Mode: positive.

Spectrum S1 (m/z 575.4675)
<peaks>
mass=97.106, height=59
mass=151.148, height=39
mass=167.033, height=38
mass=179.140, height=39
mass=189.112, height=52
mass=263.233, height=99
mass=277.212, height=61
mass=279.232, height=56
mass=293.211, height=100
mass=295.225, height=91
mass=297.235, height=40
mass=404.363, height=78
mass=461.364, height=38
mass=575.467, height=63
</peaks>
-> Best ion formula, uncertain: C36H63O5+. Another ion of the same compound would help confirm this. Some main peaks are unassigned, so the spectrum may be mixed. Elutes at 8.3 min.

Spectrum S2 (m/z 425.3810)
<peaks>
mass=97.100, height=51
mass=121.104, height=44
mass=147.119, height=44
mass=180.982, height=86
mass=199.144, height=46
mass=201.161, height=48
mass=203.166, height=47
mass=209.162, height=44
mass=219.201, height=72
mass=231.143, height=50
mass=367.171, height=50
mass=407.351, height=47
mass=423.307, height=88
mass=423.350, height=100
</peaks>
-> Best ion formula, uncertain: C30H49O+. A better scan would help confirm this. Some main peaks are unassigned, so the spectrum may be mixed. Elutes at 8.3 min.

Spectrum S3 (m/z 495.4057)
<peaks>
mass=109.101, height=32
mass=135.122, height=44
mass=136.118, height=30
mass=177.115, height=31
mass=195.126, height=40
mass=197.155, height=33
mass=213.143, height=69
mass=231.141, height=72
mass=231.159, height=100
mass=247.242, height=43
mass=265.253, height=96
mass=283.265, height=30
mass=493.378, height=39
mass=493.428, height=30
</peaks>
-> Not annotated. Elutes at 8.6 min.

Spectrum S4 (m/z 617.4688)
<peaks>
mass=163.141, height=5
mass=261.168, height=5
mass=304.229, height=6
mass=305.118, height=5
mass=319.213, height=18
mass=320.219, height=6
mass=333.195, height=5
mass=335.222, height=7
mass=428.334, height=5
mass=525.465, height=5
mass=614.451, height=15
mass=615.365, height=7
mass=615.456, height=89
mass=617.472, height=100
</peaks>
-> Best ion formula, uncertain: C38H65O6+. A better scan would help confirm this. Elutes at 8.5 min.

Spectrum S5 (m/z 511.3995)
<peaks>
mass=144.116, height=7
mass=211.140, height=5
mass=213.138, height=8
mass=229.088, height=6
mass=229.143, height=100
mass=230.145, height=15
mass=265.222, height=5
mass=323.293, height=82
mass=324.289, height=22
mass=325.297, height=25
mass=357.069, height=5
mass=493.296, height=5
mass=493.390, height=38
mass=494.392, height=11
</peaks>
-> C30H55O6+; most likely C30H54O6 as [M+H]+. No structure assigned. Class: Fatty Acyls. A better scan would help confirm this. Estimated probability 0.91. Elutes at 8.5 min.
Peaks: 229.143 C12H21O4+; 323.293 C21H39O2+; 493.390 C30H53O5+
Ranked candidates for C30H54O6 [M+H]+: CCCCCCCCC=CCCCCCCCC(=O)OCC(C)OC(=O)CCCCCCCC(=O)O (in silico) 0.05; CCCCCCCCC=CCCCCCCCC(=O)OCCCOC(=O)CCCCCCCC(=O)O (in silico) 0.04; CCCCCCCCC=CCCCCCCCC(=O)OC(C)COC(=O)CCCCCCCC(=O)O (in silico) 0.04; not listed 0.87

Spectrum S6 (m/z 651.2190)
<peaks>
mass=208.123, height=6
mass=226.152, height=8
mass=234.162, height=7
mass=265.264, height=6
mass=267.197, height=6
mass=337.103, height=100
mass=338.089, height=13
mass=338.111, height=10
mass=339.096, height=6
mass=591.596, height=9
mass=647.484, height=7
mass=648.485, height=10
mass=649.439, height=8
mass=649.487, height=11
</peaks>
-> Composition C36H36NaO10+; not identified further. A better scan would help confirm this. Estimated probability 0.94. Elutes at 9.1 min.
Peaks: 267.197 C16H27O3+; 339.096 C21H16NaO3+

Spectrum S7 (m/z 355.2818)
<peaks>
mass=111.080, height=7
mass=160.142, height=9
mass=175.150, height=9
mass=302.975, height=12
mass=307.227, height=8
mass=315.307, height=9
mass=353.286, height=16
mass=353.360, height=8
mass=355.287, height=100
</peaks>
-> Best ion formula, uncertain: C21H39O4+. A better scan would help confirm this. Elutes at 8.9 min.

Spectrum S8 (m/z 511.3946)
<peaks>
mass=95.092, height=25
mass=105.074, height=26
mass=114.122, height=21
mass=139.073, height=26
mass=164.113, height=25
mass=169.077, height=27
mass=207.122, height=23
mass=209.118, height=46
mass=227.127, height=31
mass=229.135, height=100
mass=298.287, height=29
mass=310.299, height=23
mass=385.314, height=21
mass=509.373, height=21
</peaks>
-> Best ion formula, uncertain: C30H55O6+. A better scan would help confirm this. Some main peaks are unassigned, so the spectrum may be mixed. Elutes at 8.6 min.

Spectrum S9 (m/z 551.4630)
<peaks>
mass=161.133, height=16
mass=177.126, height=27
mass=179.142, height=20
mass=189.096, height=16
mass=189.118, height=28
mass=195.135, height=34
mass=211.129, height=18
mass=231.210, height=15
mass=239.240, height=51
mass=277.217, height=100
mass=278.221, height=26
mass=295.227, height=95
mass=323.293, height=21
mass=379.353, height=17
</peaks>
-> Composition C34H63O5+; not identified further. A better scan would help confirm this. Some main peaks are unassigned, so the spectrum may be mixed. Elutes at 8.4 min.

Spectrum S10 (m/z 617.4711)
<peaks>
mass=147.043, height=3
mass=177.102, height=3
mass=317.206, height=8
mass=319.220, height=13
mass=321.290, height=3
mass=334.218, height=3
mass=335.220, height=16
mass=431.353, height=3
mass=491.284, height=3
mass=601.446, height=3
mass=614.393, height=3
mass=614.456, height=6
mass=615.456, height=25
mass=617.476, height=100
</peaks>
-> Best ion formula, uncertain: C38H65O6+. A better scan would help confirm this. Elutes at 8.4 min.

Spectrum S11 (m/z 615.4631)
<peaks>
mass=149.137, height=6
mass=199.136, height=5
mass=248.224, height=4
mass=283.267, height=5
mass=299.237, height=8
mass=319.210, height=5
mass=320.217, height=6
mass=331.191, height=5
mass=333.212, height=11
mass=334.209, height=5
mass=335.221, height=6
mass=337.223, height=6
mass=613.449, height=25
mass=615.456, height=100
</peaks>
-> Best ion formula, uncertain: C36H64NaO6+. Another ion of the same compound would help confirm this. Elutes at 8.6 min.

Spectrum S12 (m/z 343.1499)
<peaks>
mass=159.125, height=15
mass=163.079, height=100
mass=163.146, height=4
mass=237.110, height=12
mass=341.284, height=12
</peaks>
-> Composition C20H23O5+; not identified further. A better scan would help confirm this. Some main peaks are unassigned, so the spectrum may be mixed. Elutes at 8.3 min.

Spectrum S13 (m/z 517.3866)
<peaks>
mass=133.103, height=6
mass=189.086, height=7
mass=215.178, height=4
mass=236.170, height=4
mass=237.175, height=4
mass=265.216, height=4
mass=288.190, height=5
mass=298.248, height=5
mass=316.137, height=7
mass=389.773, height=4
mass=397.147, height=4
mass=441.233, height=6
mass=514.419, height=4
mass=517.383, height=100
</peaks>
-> Best ion formula, uncertain: C30H54NaO5+. A better scan would help confirm this. Elutes at 8.6 min.

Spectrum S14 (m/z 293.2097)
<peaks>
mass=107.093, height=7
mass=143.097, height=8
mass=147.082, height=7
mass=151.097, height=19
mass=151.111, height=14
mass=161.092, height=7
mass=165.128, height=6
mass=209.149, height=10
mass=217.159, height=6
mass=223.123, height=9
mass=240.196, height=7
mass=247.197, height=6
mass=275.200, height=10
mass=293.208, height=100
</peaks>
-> Best ion formula, uncertain: C18H29O3+. A better scan would help confirm this. Elutes at 8.6 min.

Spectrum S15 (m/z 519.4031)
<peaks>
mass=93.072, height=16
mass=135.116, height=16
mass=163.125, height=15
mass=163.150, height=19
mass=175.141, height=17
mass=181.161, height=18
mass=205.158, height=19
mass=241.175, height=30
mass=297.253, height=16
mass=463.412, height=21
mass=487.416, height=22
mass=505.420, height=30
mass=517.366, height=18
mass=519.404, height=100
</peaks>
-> Low-mass fragments fit 163.150 C12H19+. Elutes at 9.0 min.

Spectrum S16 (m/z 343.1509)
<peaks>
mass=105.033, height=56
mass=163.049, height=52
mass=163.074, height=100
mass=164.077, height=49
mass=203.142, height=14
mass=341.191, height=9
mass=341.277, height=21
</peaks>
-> [M+H]+ of C20H22O5; probably Di(propylene glycol) dibenzoate, CC(COCC(C)OC(=O)c1ccccc1)OC(=O)c1ccccc1 or a near isomer. Class: Benzene and substituted derivatives. A better scan would help confirm this. Estimated probability 0.86. Elutes at 9.0 min.
Peaks: 105.033 C7H5O+; 163.074 C10H11O2+; 203.142 C14H19O+
Ranked candidates for C20H22O5 [M+H]+: Di(propylene glycol) dibenzoate, CC(COCC(C)OC(=O)c1ccccc1)OC(=O)c1ccccc1 0.40; 2-(2-benzoyloxypropoxy)propyl benzoate, CC(COC(=O)c1ccccc1)OCC(C)OC(=O)c1ccccc1 0.11; 2-(1-benzoyloxypropan-2-yloxy)propyl benzoate, CC(COC(=O)c1ccccc1)OC(C)COC(=O)c1ccccc1 0.05; 3-(3-benzoyloxypropoxy)propyl benzoate, O=C(OCCCOCCCOC(=O)c1ccccc1)c1ccccc1 0.05; not listed 0.39

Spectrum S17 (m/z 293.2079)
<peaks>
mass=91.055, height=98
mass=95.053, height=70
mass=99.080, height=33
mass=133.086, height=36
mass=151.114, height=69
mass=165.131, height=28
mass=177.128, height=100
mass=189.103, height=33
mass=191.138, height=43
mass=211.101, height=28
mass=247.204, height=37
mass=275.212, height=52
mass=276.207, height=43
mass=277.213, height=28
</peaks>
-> Best ion formula, uncertain: C18H29O3+. A better scan would help confirm this. Elutes at 8.6 min.

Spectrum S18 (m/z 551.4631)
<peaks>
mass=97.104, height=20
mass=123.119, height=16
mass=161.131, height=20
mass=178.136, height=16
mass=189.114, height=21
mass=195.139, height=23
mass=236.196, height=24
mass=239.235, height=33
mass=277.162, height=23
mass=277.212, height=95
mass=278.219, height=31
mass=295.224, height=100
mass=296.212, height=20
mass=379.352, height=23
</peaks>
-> Best ion formula, uncertain: C34H63O5+. A better scan would help confirm this. Some main peaks are unassigned, so the spectrum may be mixed. Elutes at 8.4 min.

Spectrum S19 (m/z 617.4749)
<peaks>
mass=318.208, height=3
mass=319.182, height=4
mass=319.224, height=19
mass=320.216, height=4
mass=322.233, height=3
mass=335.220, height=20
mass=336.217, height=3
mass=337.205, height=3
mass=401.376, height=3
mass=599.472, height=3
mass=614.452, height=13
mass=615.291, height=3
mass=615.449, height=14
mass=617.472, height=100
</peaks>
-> Best ion formula, uncertain: C38H65O6+. A better scan would help confirm this. Estimated probability 0.72. Elutes at 8.5 min.
Peaks: 319.224 C20H31O3+; 335.220 C20H31O4+; 337.205 C19H29O5+; 401.376 C28H49O+; 599.472 C38H63O5+; 617.472 precursor

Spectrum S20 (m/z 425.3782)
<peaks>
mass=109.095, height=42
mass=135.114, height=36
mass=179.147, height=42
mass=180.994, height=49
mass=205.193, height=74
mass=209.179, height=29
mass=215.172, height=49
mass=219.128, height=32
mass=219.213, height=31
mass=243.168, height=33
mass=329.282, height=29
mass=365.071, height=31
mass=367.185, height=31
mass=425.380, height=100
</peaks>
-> Composition C30H49O+; not identified further. A better scan would help confirm this. Some main peaks are unassigned, so the spectrum may be mixed. Elutes at 8.3 min.

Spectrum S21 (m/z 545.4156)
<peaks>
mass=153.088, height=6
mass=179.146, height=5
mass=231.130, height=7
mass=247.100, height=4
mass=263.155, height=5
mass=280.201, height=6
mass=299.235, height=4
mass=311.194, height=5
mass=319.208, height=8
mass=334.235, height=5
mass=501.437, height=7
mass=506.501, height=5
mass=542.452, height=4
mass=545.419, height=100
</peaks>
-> Best ion formula, uncertain: C32H58NaO5+. Another ion of the same compound would help confirm this. Elutes at 9.1 min.

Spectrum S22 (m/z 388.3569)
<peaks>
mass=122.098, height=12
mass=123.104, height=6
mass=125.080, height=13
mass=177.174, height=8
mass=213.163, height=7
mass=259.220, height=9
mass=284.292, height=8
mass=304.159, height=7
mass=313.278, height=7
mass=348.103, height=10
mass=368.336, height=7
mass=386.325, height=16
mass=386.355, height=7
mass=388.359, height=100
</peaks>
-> Best ion formula, uncertain: C26H46NO+. A better scan would help confirm this. Elutes at 8.6 min.

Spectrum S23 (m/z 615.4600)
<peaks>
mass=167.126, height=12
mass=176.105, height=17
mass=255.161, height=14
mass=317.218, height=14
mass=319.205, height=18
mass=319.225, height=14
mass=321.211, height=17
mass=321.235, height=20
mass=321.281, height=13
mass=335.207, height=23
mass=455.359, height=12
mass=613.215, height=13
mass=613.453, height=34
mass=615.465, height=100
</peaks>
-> Best ion formula, uncertain: C36H64NaO6+. Another ion of the same compound would help confirm this. Elutes at 8.3 min.

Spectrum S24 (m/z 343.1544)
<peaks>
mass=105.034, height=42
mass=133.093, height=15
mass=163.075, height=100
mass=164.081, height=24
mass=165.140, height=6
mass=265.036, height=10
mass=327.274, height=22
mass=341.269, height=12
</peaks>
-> [M+H]+ of C20H22O5; probably Di(propylene glycol) dibenzoate, CC(COCC(C)OC(=O)c1ccccc1)OC(=O)c1ccccc1 or a near isomer. Class: Benzene and substituted derivatives. A better scan would help confirm this. Estimated probability 0.87. Elutes at 8.4 min.
Peaks: 105.034 C7H5O+; 163.075 C10H11O2+
Ranked candidates for C20H22O5 [M+H]+: Di(propylene glycol) dibenzoate, CC(COCC(C)OC(=O)c1ccccc1)OC(=O)c1ccccc1 0.40; 2-(2-benzoyloxypropoxy)propyl benzoate, CC(COC(=O)c1ccccc1)OCC(C)OC(=O)c1ccccc1 0.11; 2-(1-benzoyloxypropan-2-yloxy)propyl benzoate, CC(COC(=O)c1ccccc1)OC(C)COC(=O)c1ccccc1 0.05; 3-(3-benzoyloxypropoxy)propyl benzoate, O=C(OCCCOCCCOC(=O)c1ccccc1)c1ccccc1 0.05; not listed 0.39

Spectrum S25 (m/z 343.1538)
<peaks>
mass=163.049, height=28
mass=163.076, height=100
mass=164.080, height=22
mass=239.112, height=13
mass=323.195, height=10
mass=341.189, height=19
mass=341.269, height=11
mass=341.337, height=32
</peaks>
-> [M+H]+ of C20H22O5; best candidate, uncertain: Di(propylene glycol) dibenzoate, CC(COCC(C)OC(=O)c1ccccc1)OC(=O)c1ccccc1. Some main peaks are unassigned, so the spectrum may be mixed. Elutes at 8.9 min.

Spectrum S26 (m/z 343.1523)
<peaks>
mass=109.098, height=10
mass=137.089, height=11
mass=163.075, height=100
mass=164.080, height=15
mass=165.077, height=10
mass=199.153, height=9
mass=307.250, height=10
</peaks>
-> [M+H]+ of C20H22O5, probably Di(propylene glycol) dibenzoate, CC(COCC(C)OC(=O)c1ccccc1)OC(=O)c1ccccc1. Estimated probability 0.76. Elutes at 8.3 min.
Peaks: 163.075 C10H11O2+ (piece *CC(C)OC(=O)c1ccccc1)
Ranked candidates for C20H22O5 [M+H]+: Di(propylene glycol) dibenzoate, CC(COCC(C)OC(=O)c1ccccc1)OC(=O)c1ccccc1 0.76; not listed 0.24

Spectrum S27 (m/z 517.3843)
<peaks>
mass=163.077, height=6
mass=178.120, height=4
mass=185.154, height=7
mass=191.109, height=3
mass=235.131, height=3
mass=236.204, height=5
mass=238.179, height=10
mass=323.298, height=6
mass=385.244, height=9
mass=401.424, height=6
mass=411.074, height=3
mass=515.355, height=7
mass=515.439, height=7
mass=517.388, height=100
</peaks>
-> Best ion formula, uncertain: C30H54NaO5+. A better scan would help confirm this. Elutes at 8.9 min.

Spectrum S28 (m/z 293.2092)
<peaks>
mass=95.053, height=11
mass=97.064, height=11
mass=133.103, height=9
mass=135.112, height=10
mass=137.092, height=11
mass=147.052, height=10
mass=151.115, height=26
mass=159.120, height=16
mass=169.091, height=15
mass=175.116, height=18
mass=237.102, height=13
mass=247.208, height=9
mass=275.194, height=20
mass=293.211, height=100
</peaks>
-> Best ion formula, uncertain: C18H29O3+. A better scan would help confirm this. Some main peaks are unassigned, so the spectrum may be mixed. Elutes at 8.6 min.

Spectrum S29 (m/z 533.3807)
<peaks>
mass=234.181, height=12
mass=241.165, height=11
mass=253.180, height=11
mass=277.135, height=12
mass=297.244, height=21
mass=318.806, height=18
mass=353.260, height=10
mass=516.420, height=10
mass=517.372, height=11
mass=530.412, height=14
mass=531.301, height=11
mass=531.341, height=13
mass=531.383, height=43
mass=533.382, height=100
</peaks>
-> Composition C30H54NaO6+; not identified further. Another ion of the same compound would help confirm this. Elutes at 8.5 min.

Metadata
Organism or sample type: Homo sapiens
Mass spectrometer: maXis
Treatment: decomposition of donor body outdoors
Method: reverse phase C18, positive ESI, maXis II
Material: skin swab
Extract: 80% methanol
Clinical group: deceased
Project: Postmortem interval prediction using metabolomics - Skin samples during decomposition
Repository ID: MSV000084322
